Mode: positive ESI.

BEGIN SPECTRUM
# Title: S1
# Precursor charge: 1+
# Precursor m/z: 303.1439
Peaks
[303.1447 9][C15H19N4O3+ (precursor)] [285.1356 11][C15H17N4O2+ loss of H2O] [204.1335 7] [175.1189 58] [159.1566 8]
[158.0918 10][C6H12N3O2+] [156.0765 68][C6H10N3O2+] [130.0856 7][C6H12NO2+] [129.1018 28][C6H13N2O+] [120.0802 8][C8H10N+]
[116.0707 10][C5H10NO2+] [110.0713 100][C5H8N3+] [88.0413 6] [84.0808 50][C5H10N+] [72.0811 8][C4H10N+]
[70.0653 30][C4H8N+] [60.0559 8]
END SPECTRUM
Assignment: Ion C15H19N4O3+, likely [M+H]+ of C15H18N4O3; structure open. Likely class: Carboxylic acids and derivatives. (p = 0.88). Retention time: 26 s.
Ranked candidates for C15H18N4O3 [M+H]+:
Histidinyl-Phenylalanine, NC(Cc1cnc[nH]1)C(=O)NC(Cc1ccccc1)C(=O)O, p=0.16
Phe-his, NC(Cc1ccccc1)C(=O)NC(Cc1cnc[nH]1)C(=O)O, p=0.06
not listed, p=0.78

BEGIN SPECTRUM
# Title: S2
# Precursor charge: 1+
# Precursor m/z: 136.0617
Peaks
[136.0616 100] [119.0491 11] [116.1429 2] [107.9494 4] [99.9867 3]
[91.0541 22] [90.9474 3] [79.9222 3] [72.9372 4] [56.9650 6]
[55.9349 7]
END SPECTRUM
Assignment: Tentative composition C5H6N5+. Retention time: 59 s.

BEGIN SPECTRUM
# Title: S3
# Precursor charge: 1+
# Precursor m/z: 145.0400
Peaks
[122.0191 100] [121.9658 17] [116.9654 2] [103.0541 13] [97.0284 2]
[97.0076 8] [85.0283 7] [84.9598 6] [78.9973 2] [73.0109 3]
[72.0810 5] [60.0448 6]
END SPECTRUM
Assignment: No formula scored well. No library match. Retention time: 29 s.

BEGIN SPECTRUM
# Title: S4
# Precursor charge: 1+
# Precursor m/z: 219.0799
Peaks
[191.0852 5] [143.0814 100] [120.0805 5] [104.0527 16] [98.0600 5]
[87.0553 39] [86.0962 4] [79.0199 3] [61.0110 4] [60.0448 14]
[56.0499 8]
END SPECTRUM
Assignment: Ranked ion formulas (unconfirmed): C8H15N2O3S+ (96% of fragment height). The first would be C8H14N2O3S as [M+H]+. Assuming C8H15N2O3S+: main product ions: 191.0852 C7H15N2O2S+, 143.0814 C6H11N2O2+, 120.0805 C8H10N+, 104.0527 C4H10NS+, 98.0600 C5H8NO+, 87.0553 C3H7N2O+, 61.0110 C2H5S+, 60.0448 C2H6NO+, 56.0499 C3H6N+. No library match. Retention time: 143 s.

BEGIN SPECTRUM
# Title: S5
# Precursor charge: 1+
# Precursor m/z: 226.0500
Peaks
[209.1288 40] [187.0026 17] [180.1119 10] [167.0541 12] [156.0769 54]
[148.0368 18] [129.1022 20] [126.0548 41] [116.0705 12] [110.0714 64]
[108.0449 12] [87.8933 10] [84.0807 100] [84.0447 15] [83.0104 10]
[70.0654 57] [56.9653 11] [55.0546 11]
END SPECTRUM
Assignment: Fragments with one fitting formula: 110.0714 C5H8N3+, 84.0447 C4H6NO+, 70.0654 C4H8N+, 55.0546 C4H7+. No formula scored well. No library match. Retention time: 21 s.

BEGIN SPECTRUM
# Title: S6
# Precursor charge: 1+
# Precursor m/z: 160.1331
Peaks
[160.1331 100][C8H18NO2+ (precursor)] [151.0276 5] [133.0170 7] [120.9807 3] [116.0470 2]
[115.0064 2] [113.0707 1] [102.9702 9] [102.0630 1] [101.0596 44][C5H9O2+ loss of C3H9N]
[84.9597 46] [83.0491 6][C5H7O+ loss of C3H11NO] [72.0810 1] [70.0654 2][C4H8N+ loss of C4H10O2] [60.0812 28][C3H10N+]
[59.0496 1] [56.9652 11] [55.0547 10][C4H7+]
END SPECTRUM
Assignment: Composition C8H18NO2+; not identified further. (p = 1.00). Retention time: 18 s.

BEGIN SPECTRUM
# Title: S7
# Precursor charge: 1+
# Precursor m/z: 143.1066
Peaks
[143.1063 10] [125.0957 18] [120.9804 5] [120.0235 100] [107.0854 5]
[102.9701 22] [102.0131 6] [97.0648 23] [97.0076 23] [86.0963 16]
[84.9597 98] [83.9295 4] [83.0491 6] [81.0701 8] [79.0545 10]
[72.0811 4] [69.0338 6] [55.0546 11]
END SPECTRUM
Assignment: Losses from the precursor: H2O to 125.0957, C2H6O to 97.0648. Fragments with one fitting formula: 125.0957 C8H13O+, 97.0648 C6H9O+, 86.0963 C5H12N+, 83.0491 C5H7O+, 81.0701 C6H9+, 69.0338 C4H5O+, 55.0546 C4H7+. No formula scored well. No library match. Retention time: 44 s.

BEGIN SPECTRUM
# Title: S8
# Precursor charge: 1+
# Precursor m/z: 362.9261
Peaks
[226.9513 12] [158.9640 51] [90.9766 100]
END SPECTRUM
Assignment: Likely salt cluster ion: C5H5O10Na6+. (p = 0.94). Retention time: 15 s.

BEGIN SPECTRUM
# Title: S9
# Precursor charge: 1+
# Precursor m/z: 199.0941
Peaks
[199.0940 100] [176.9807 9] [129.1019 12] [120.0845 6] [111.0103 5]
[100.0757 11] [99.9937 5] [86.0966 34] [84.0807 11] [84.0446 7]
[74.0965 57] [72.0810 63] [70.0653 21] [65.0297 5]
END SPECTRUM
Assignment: Fragments with one fitting formula: 129.1019 C6H13N2O+, 70.0653 C4H8N+. No formula scored well. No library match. Retention time: 28 s.

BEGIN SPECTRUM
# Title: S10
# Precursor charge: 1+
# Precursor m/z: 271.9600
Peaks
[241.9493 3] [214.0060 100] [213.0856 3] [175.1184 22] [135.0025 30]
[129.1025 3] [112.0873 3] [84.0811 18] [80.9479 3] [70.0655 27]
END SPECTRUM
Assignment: Fragments with one fitting formula: 70.0655 C4H8N+. No formula scored well. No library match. Retention time: 19 s.

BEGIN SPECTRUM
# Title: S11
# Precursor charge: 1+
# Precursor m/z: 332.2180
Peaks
[274.7744 2] [201.1230 20][C9H17N2O3+] [174.1329 2] [173.1283 100][C8H17N2O2+] [132.1022 2]
[129.1021 7][C6H13N2O+] [128.1064 4][C7H14NO+] [101.0709 9][C4H9N2O+] [86.0966 4] [74.0602 8][C3H8NO+]
[72.0810 15][C4H10N+] [70.0655 2]
END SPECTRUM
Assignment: Ion C15H30N3O5+, likely [M+H]+ of C15H29N3O5; structure open. (p = 1.00). Retention time: 127 s.
Ranked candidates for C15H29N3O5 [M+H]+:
Thr-Val-Leu, CC(C)CC(NC(=O)C(NC(=O)C(N)C(C)O)C(C)C)C(=O)O, p=0.21
Thr-Val-Ile, CCC(C)C(NC(=O)C(NC(=O)C(N)C(C)O)C(C)C)C(=O)O, p=0.09
not listed, p=0.70

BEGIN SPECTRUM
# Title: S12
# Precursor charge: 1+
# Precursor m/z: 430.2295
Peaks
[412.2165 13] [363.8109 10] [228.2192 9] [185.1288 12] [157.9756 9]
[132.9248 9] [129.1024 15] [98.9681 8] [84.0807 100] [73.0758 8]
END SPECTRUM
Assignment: Fragments with one fitting formula: 129.1024 C6H13N2O+, 84.0807 C5H10N+, 73.0758 C3H9N2+. Ranked ion formulas (unconfirmed): C18H32N5O7+ (60% of fragment height). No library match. Retention time: 55 s.

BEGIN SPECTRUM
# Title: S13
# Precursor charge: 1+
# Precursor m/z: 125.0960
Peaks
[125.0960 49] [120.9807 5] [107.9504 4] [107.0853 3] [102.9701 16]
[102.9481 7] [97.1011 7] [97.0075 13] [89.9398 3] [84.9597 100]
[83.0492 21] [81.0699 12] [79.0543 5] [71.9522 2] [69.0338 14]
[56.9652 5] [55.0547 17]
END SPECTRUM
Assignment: Ion C8H13O+, likely [M+H]+ of C8H12O; structure open. Much of the strong signal is not assigned to this ion. Retention time: 44 s.

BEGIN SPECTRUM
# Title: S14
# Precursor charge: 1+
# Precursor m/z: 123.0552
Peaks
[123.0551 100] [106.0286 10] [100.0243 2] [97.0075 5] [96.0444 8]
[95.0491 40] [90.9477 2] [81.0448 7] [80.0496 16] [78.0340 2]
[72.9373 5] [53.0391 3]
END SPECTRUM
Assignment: [M+H]+ of C6H6N2O: Nicotinamide, NC(=O)c1cccnc1. Retention time: 25 s.

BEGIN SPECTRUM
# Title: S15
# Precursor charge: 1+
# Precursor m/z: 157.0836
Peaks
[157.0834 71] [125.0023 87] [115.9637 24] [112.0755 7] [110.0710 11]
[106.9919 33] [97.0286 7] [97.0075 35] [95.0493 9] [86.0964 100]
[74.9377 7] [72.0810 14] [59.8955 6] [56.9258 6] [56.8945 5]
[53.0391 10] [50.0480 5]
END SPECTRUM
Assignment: Fragments with one fitting formula: 112.0755 C6H10NO+, 110.0710 C5H8N3+, 97.0286 C5H5O2+. No formula scored well. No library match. Retention time: 38 s.

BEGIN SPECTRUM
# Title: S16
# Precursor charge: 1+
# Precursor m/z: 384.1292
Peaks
[304.0912 7] [222.0759 47][C11H12NO4+] [190.0497 40][C10H8NO3+] [162.0550 100][C9H8NO2+] [156.0758 6]
[122.9834 5] [109.8766 5] [95.9467 5] [86.1127 5] [86.0965 8][C5H12N+]
[85.0283 9][C4H5O2+] [84.0809 8][C5H10N+] [70.0655 5][C4H8N+] [50.9452 5]
END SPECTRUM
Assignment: Ion C17H22NO9+, likely [M+H]+ of C17H21NO9; structure open. (p = 0.78). Retention time: 148 s.

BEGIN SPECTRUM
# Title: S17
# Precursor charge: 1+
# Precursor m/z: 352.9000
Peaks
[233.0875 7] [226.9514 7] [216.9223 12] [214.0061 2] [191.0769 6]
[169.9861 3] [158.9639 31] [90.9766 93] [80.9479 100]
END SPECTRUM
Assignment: Likely inorganic or metal-containing ion. (p = 0.80). Retention time: 17 s.

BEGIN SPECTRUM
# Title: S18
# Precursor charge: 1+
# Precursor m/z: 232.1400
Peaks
[232.1403 100][C8H18N5O3+ (precursor)] [215.1131 21][C8H15N4O3+ loss of NH3] [193.0008 39] [186.1116 11] [175.1188 21][C6H15N4O2+ loss of C2H3NO]
[174.9913 43] [173.0926 11][C7H13N2O3+ loss of CH5N3] [168.1024 9] [158.0923 33][C6H12N3O2+ loss of C2H6N2O] [116.0708 19][C5H10NO2+]
[115.0866 11][C5H11N2O+] [100.0757 9][C5H10NO+] [100.0504 19][C3H6N3O+] [86.0964 81][C5H12N+] [84.0810 20][C5H10N+]
[72.0809 12][C4H10N+] [70.0654 53][C4H8N+] [60.0560 9]
END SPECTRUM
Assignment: Ion C8H18N5O3+, likely [M+H]+ of C8H17N5O3; structure open. Likely class: Carboxylic acids and derivatives. (p = 0.85). Retention time: 22 s.
Ranked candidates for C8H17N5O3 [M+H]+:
Gly-Arg, N=C(N)NCCCC(NC(=O)CN)C(=O)O, p=0.33
Arginylglycine, N=C(N)NCCCC(N)C(=O)NCC(=O)O, p=0.07
not listed, p=0.60

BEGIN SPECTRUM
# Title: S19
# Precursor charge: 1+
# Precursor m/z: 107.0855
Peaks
[107.0854 51][C8H11+ (precursor)] [105.0698 17] [97.0075 48] [91.0541 52][C7H7+ loss of CH4] [89.9399 10]
[88.9525 4] [80.0574 3] [79.0543 100][C6H7+ loss of C2H4] [78.9972 8] [72.9373 10]
[71.9293 16] [67.0544 3] [65.0389 4][C5H5+ loss of C3H6]
END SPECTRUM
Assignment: Tentative composition C8H11+. (p = 0.82). Retention time: 46 s.

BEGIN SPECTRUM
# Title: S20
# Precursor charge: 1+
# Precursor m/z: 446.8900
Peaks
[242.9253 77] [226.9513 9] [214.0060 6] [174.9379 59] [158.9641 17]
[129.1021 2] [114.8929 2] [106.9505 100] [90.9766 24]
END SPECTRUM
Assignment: Likely inorganic or metal-containing ion. (p = 0.80). Retention time: 16 s.

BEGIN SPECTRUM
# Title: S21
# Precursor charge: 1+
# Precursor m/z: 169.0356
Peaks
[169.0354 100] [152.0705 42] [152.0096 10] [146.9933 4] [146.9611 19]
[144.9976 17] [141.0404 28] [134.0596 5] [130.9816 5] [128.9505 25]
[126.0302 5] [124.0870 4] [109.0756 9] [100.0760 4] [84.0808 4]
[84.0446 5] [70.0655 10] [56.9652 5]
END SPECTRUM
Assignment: Tentative composition C5H5N4O3+. Retention time: 22 s.

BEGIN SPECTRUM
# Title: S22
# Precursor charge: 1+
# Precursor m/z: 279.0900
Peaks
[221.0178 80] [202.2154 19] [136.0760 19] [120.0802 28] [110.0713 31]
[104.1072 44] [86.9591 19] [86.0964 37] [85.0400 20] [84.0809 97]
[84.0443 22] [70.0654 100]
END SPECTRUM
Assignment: Fragments with one fitting formula: 136.0760 C8H10NO+, 120.0802 C8H10N+, 110.0713 C5H8N3+, 86.0964 C5H12N+, 85.0400 C3H5N2O+, 84.0809 C5H10N+, 84.0443 C4H6NO+, 70.0654 C4H8N+. No formula scored well. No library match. Retention time: 25 s.

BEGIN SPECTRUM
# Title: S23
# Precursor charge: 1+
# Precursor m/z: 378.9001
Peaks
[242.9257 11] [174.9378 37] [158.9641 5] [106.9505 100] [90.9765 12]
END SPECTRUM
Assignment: Likely inorganic or metal-containing ion. (p = 0.80). Retention time: 16 s.

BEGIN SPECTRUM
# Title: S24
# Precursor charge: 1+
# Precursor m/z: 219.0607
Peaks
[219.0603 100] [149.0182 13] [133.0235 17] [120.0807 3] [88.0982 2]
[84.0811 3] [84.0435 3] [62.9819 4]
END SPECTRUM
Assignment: No formula scored well. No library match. Retention time: 128 s.

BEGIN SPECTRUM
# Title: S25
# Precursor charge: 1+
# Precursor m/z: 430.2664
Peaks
[260.1624 8] [243.1332 22][C11H19N2O4+] [242.1501 40][C11H20N3O3+] [200.1385 9][C9H18N3O2+] [197.1286 14][C10H17N2O2+]
[183.1129 8][C9H15N2O2+] [171.1127 12][C8H15N2O2+] [143.1176 38][C7H15N2O+] [132.1010 8][C6H14NO2+] [129.1022 12][C6H13N2O+]
[129.0658 9][C5H9N2O2+] [101.0710 31][C4H9N2O+] [86.0964 100][C5H12N+] [84.0807 13][C5H10N+] [84.0446 26][C4H6NO+]
[83.0605 8][C4H7N2+] [72.0811 35][C4H10N+] [70.0655 13][C4H8N+]
END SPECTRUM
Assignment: Tentative composition C19H36N5O6+. (p = 0.68). Retention time: 149 s.

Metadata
Organism or sample type: Rattus norvegicus
Instrument: Q Exactive
Sample metadata: extract: 50% MeOH; method: C18 reverse phase, positive mode, Q Exactive; material: cecum; setting: site NY
Dataset: CMI - SEED - Cecum Metabolomics
Repository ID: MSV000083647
